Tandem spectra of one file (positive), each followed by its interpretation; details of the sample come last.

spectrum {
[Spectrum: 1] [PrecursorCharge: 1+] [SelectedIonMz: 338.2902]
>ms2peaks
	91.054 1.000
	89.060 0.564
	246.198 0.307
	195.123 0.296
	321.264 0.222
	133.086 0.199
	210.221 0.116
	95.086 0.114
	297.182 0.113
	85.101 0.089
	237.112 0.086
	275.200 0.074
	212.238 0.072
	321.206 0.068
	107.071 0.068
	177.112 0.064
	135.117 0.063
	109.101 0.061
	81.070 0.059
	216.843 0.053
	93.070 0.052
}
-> Likely formula C17H36O5 ([M+NH4]+, ion C17H40NO5+). Likely class: Organooxygen compounds. A better scan would help confirm this. (p = 0.93). RT = 10.1 min.
Assigned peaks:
81.070: C6H9+
85.101: C6H13+
91.054: C7H7+
93.070: C7H9+
95.086: C7H11+
107.071: C4H11O3+
109.101: C8H13+
135.117: C10H15+
195.123: C8H19O5+
210.221: C14H28N+
212.238: C14H30N+
321.264: C17H37O5+ loss of NH3
Possible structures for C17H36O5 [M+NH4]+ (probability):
2-[2-[2-(2-nonoxyethoxy)ethoxy]ethoxy]ethanol, CCCCCCCCCOCCOCCOCCOCCO: 0.31
2-[2-[2-[2-(7-methyloctoxy)ethoxy]ethoxy]ethoxy]ethanol, CC(C)CCCCCCOCCOCCOCCOCCO: 0.06
something else: 0.63

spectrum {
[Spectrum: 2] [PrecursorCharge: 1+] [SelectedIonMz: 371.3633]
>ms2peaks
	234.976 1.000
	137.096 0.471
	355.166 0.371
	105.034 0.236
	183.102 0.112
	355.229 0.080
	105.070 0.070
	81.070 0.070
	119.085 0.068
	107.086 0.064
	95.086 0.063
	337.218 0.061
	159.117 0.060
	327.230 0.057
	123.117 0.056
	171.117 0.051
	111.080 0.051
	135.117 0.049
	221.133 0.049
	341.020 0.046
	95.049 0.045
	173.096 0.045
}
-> Low-mass fragments fit 171.117 C13H15+, 159.117 C12H15+, 137.096 C9H13O+, 123.117 C9H15+, 119.085 C9H11+, 111.080 C7H11O+, 107.086 C8H11+, 105.070 C8H9+, 95.086 C7H11+, 81.070 C6H9+. RT = 10.2 min

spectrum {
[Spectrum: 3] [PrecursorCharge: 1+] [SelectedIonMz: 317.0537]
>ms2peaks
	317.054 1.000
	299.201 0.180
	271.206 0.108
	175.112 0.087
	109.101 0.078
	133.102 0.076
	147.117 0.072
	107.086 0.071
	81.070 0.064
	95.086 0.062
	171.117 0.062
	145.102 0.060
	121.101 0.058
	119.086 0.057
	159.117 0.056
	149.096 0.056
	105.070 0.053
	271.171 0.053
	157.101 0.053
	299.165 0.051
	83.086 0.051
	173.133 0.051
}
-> Low-mass fragments fit 109.101 C8H13+, 107.086 C8H11+, 105.070 C8H9+, 95.086 C7H11+, 83.086 C6H11+, 81.070 C6H9+. RT = 10.2 min

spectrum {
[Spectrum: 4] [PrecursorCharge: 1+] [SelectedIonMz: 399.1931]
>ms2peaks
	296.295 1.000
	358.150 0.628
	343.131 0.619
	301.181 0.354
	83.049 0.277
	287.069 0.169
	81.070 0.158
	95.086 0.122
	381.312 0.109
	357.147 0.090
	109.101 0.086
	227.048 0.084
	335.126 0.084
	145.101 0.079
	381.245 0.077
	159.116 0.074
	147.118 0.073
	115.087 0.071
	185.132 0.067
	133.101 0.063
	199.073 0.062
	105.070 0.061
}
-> Losses from the precursor: C4H8 to 343.131. Low-mass fragments fit 147.118 C11H15+, 145.101 C11H13+, 133.101 C10H13+, 115.087 C5H11N2O+, 109.101 C8H13+, 105.070 C8H9+, 95.086 C7H11+, 83.049 C5H7O+, 81.070 C6H9+. RT = 10.3 min

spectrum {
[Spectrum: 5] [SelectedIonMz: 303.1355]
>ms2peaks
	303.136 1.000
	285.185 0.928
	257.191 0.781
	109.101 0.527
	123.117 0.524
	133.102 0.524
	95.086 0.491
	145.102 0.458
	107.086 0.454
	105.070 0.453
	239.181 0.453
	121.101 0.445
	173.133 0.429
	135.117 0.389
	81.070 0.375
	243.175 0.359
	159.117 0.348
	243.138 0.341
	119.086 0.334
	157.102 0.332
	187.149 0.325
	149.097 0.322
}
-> The ion is C19H20NaO2+. This ion alone may not settle the call. (p = 0.96). RT = 10.3 min.
Assigned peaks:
81.070: C6H9+
95.086: C7H11+
105.070: C8H9+
107.086: C8H11+
109.101: C8H13+
119.086: C9H11+
121.101: C9H13+
123.117: C9H15+
133.102: C10H13+
135.117: C10H15+
145.102: C11H13+
149.097: C10H13O+
157.102: C12H13+
159.117: C12H15+
173.133: C13H17+
243.138: C16H19O2+ loss of C3HNa
303.136: precursor

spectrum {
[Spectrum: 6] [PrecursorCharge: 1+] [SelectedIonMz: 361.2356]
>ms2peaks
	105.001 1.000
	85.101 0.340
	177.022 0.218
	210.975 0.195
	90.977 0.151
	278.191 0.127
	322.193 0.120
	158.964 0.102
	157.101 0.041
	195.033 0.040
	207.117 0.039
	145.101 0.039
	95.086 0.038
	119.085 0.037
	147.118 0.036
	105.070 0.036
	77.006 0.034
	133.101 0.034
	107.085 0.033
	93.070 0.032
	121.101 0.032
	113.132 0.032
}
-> Best ion formula, uncertain: C20H34NaO4+. A better scan would help confirm this. Much of the strong signal is not assigned to this ion. RT = 10.5 min

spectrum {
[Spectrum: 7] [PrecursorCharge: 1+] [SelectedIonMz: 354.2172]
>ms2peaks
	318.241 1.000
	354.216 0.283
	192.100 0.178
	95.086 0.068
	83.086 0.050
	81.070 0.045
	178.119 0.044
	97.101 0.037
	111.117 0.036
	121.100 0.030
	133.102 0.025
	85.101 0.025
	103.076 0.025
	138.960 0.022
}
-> Losses from the precursor: HCl to 318.241. Low-mass fragments fit 95.086 C7H11+. RT = 10.5 min

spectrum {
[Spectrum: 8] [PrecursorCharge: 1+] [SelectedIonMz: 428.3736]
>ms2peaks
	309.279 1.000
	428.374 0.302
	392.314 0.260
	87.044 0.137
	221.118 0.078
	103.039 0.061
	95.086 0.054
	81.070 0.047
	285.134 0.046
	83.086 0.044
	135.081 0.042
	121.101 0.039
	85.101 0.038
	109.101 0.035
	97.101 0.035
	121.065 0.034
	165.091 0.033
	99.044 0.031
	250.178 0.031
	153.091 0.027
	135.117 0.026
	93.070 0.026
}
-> Likely formula C25H50NO4 ([M]+, ion C25H50NO4+). (p = 0.75). RT = 10.7 min.
Assigned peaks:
81.070: C6H9+
83.086: C6H11+
87.044: C4H7O2+
95.086: C7H11+
103.039: C4H7O3+
135.081: C9H11O+
309.279: C20H37O2+
428.374: precursor
Possible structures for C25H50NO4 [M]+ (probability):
CCCCCCCCC=CCCCCCCCC(=O)OCC[N+](C)(CCO)CCO: 0.17
something else: 0.83

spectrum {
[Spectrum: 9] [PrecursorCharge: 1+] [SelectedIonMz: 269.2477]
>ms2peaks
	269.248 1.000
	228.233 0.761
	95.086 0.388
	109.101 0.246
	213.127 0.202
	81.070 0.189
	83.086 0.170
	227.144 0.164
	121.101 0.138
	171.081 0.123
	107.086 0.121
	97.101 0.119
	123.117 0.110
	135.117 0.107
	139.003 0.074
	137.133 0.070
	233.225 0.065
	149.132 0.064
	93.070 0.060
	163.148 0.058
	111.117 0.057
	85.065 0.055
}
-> The ion is C17H33O2+. (p = 1.00). RT = 10.8 min.
Assigned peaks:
81.070: C6H9+
83.086: C6H11+
85.065: C5H9O+
93.070: C7H9+
95.086: C7H11+
97.101: C7H13+
107.086: C8H11+
109.101: C8H13+
111.117: C8H15+
121.101: C9H13+
123.117: C9H15+
135.117: C10H15+
137.133: C10H17+
269.248: precursor

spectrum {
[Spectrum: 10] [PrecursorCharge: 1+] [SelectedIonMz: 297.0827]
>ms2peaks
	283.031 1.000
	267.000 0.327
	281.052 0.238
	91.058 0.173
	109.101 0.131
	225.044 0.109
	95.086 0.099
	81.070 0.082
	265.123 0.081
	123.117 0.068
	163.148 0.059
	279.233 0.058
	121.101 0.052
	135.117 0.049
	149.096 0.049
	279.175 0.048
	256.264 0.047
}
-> Likely iron adduct ion: FeC10H25O4S+. (p = 0.68). RT = 10.9 min

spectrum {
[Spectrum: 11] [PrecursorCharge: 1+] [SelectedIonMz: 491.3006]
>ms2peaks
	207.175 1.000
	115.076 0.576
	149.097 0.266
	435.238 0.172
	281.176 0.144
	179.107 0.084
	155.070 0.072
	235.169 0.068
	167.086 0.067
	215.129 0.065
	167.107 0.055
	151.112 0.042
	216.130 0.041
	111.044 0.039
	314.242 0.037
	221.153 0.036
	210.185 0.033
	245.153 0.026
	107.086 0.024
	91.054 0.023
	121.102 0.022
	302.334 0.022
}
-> Best ion formula, uncertain: C28H43O7+. (p = 0.82). RT = 11.0 min.
Assigned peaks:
115.076: C6H11O2+
149.097: C10H13O+
151.112: C10H15O+
155.070: C8H11O3+
167.086: C13H11+
167.107: C10H15O2+
179.107: C11H15O2+
207.175: C14H23O+
215.129: C11H19O4+
235.169: C15H23O2+
281.176: C16H25O4+
435.238: C24H35O7+ loss of C4H8

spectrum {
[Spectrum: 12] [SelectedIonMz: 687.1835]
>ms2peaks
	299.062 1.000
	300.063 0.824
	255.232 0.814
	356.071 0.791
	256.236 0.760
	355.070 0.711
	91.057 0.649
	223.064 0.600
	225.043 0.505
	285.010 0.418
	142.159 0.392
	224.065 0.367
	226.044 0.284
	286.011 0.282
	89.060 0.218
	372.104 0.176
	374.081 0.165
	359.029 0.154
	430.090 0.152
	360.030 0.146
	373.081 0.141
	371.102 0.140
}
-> Likely siloxane background ion. (p = 0.95). RT = 11.0 min

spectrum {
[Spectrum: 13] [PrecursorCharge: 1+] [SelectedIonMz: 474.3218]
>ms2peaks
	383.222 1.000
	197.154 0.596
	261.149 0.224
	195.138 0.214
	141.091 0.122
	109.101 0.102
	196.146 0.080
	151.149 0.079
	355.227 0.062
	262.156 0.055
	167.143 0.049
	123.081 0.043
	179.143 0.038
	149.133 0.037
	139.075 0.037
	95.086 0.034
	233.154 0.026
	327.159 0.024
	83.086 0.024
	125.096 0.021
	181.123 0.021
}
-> Ranked ion formulas (unconfirmed): C28H44NO5+, score 0.79. Assuming C28H44NO5+: peaks explained: 355.227 C23H31O3+, 261.149 C16H21O3+, 197.154 C12H21O2+, 195.138 C12H19O2+, 167.143 C11H19O+, 151.149 C11H19+, 141.091 C8H13O2+, 123.081 C8H11O+, 109.101 C8H13+. RT = 11.1 min

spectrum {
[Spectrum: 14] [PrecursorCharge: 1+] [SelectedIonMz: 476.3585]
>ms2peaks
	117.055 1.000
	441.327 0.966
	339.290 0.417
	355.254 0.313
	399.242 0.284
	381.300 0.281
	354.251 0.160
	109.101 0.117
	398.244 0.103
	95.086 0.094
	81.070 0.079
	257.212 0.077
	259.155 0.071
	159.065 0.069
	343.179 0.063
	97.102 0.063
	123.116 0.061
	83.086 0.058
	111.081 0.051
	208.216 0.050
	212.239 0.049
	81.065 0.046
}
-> Likely formula C25H46O7 ([M+NH4]+, ion C25H50NO7+). RT = 11.2 min

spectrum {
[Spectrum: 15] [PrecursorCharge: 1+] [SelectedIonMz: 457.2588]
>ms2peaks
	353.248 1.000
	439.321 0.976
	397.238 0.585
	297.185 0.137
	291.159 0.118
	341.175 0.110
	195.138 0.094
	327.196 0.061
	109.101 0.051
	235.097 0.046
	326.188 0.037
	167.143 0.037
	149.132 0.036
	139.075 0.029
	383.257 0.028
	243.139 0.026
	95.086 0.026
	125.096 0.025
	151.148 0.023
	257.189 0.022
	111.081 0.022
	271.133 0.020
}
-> Losses from the precursor: C2H4O2 to 397.238. Low-mass fragments fit 109.101 C8H13+. RT = 11.2 min

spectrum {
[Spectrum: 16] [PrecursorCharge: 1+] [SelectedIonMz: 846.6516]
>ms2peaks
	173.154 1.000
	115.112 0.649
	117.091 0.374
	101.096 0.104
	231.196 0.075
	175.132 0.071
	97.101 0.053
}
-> Likely formula C43H88O14 ([M+NH4]+, ion C43H92NO14+). Likely class: Organooxygen compounds. (p = 0.84). RT = 11.5 min.
Assigned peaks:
97.101: C7H13+
101.096: C6H13O+
115.112: C7H15O+
117.091: C6H13O2+
173.154: C10H21O2+
175.132: C9H19O3+
231.196: C13H27O3+
Possible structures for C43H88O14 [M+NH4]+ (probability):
CCCCOCC(C)OCC(C)OCC(C)OCC(C)OCC(C)OCC(C)OCC(C)OCC(C)OCC(C)OCC(C)OCC(C)OCC(C)OCC(C)O (in silico): 0.17
CCCCOC(C)COC(C)COC(C)COC(C)COC(C)COC(C)COC(C)COC(C)COC(C)COC(C)COC(C)COC(C)COC(C)CO: 0.09
something else: 0.74

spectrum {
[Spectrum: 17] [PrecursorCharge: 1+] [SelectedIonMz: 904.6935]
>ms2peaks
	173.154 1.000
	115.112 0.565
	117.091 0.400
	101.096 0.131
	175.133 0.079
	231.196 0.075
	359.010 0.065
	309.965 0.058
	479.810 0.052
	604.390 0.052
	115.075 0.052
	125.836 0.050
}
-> Best ion formula, uncertain: C46H98NO15+. (p = 0.66). RT = 11.6 min.
Assigned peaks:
101.096: C6H13O+
115.075: C6H11O2+
115.112: C7H15O+
117.091: C6H13O2+
173.154: C10H21O2+
175.133: C9H19O3+
231.196: C13H27O3+
604.390: C27H58NO13+
Possible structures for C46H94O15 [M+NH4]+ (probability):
CCCCOCC(C)OCC(C)OCC(C)OCC(C)OCC(C)OCC(C)OCC(C)OCC(C)OCC(C)OCC(C)OCC(C)OCC(C)OCC(C)OCC(C)O: 0.43
CCCCOC(C)COC(C)COC(C)COC(C)COC(C)COC(C)COC(C)COC(C)COC(C)COC(C)COC(C)COC(C)COC(C)COC(C)CO: 0.09
something else: 0.48

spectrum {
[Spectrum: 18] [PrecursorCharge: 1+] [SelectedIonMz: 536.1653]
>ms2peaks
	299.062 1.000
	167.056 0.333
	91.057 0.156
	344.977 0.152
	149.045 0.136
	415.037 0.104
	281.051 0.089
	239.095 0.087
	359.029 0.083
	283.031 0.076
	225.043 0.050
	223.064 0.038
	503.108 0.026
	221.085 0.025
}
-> Likely siloxane background ion. (p = 0.95). RT = 12.0 min

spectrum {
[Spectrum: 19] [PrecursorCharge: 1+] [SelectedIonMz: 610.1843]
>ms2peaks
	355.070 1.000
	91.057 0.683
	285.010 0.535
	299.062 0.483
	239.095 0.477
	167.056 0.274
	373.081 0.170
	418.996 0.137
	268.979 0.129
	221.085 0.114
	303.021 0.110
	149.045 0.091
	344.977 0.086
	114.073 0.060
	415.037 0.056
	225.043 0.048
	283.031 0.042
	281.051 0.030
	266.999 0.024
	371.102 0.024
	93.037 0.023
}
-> Likely siloxane background ion. (p = 0.95). RT = 12.0 min

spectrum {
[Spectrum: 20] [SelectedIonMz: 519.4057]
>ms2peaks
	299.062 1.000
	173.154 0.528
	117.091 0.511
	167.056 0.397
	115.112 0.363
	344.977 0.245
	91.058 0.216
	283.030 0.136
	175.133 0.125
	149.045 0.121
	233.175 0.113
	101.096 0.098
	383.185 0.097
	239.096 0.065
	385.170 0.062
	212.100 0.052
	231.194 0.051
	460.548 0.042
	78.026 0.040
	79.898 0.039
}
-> Likely siloxane background ion. A better scan would help confirm this. (p = 0.93). RT = 12.1 min

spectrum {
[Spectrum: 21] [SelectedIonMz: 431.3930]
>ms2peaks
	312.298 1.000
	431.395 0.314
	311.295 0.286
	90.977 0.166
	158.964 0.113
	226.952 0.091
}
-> Best ion formula, uncertain: C25H52NO4+. What was isolated is the M+1 isotope of that ion. RT = 12.3 min

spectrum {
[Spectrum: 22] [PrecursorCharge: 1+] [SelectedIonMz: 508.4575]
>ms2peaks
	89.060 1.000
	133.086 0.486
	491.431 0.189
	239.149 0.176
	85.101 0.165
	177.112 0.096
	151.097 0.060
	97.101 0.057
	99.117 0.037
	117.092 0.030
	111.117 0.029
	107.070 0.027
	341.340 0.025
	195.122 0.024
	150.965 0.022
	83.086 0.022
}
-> Tentatively 2-[2-[2-[2-(2-octadecoxyethoxy)ethoxy]ethoxy]ethoxy]ethanol, CCCCCCCCCCCCCCCCCCOCCOCCOCCOCCOCCO or a related isomer (C28H58O6, [M+NH4]+). Likely class: Organooxygen compounds. (p = 0.60). RT = 12.6 min.
Assigned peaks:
85.101: C6H13+
97.101: C7H13+
151.097: C6H15O4+
239.149: C10H23O6+
491.431: C28H59O6+ loss of NH3
Possible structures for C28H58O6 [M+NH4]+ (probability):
2-[2-[2-[2-(2-octadecoxyethoxy)ethoxy]ethoxy]ethoxy]ethanol, CCCCCCCCCCCCCCCCCCOCCOCCOCCOCCOCCO: 0.60
something else: 0.40

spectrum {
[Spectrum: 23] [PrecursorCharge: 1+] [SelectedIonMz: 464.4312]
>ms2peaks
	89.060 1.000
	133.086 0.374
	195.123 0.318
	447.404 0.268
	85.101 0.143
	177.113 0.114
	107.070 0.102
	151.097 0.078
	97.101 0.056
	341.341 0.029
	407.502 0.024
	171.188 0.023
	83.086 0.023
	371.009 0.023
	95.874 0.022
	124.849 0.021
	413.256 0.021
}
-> Tentatively 2-[2-[2-(2-octadecoxyethoxy)ethoxy]ethoxy]ethanol, CCCCCCCCCCCCCCCCCCOCCOCCOCCOCCO or a related isomer (C26H54O5, [M+NH4]+). Likely class: Organooxygen compounds. (p = 0.69). RT = 12.7 min.
Assigned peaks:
85.101: C6H13+
97.101: C7H13+
107.070: C4H11O3+
151.097: C6H15O4+
195.123: C8H19O5+
447.404: C26H55O5+ loss of NH3
Possible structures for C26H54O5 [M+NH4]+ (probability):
2-[2-[2-(2-octadecoxyethoxy)ethoxy]ethoxy]ethanol, CCCCCCCCCCCCCCCCCCOCCOCCOCCOCCO: 0.69
something else: 0.31

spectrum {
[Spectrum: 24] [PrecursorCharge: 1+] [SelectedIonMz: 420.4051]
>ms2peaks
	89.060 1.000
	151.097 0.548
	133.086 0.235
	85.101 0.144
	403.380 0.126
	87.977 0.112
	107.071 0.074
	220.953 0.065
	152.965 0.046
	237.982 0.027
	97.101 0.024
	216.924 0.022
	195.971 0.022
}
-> Tentatively 2-[2-(2-octadecoxyethoxy)ethoxy]ethanol, CCCCCCCCCCCCCCCCCCOCCOCCOCCO or a related isomer (C24H50O4, [M+NH4]+). Likely class: Organooxygen compounds. (p = 0.53). RT = 12.7 min.
Assigned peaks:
85.101: C6H13+
107.071: C4H11O3+
151.097: C6H15O4+
403.380: C24H51O4+ loss of NH3
Possible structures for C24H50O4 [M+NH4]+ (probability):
2-[2-(2-octadecoxyethoxy)ethoxy]ethanol, CCCCCCCCCCCCCCCCCCOCCOCCOCCO: 0.53
CC(C)CCCCCCCCCCCCCCCOCCOCCOCCO (in silico): 0.03
something else: 0.44

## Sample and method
Source given for the study: environmental samples
Mass spectrometer: Q Exactive
Study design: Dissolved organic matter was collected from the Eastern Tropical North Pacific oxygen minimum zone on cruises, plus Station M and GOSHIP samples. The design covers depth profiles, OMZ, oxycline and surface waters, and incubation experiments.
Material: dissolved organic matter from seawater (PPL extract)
Extract: solid phase extraction (PPL), methanol
Method: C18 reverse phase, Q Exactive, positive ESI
Title: Lab ETNP 2017 and 2018
Tags: DOM, marine metabolomes
